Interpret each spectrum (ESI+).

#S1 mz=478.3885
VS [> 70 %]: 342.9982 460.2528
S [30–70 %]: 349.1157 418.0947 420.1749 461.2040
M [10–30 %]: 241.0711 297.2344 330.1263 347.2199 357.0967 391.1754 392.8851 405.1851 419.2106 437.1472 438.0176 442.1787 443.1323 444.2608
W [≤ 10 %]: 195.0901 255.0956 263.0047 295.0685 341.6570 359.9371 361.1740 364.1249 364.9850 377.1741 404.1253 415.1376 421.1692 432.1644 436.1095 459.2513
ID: Tentative composition C29H52NO4+. This scan alone may not settle the call. Some main peaks are unassigned, so the spectrum may be mixed. Elutes at 31.2 min.

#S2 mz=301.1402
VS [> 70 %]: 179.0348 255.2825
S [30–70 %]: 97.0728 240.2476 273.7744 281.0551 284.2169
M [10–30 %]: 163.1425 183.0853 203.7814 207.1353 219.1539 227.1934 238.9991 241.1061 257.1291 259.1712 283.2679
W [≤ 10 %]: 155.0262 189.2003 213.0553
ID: Tentative composition C16H22NaO4+. This scan alone may not settle the call. Elutes at 31.1 min.

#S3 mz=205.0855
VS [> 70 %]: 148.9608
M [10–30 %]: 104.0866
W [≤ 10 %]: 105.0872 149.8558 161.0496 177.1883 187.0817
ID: Tentative composition C12H13O3+. This scan alone may not settle the call. Some main peaks are unassigned, so the spectrum may be mixed. Elutes at 31.1 min.

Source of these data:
Species: Homo sapiens
MS platform: LTQ Velos ETD
Material: blood plasma
Clinical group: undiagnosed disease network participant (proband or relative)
Method: LC-MS/MS lipidomics, positive mode
Study: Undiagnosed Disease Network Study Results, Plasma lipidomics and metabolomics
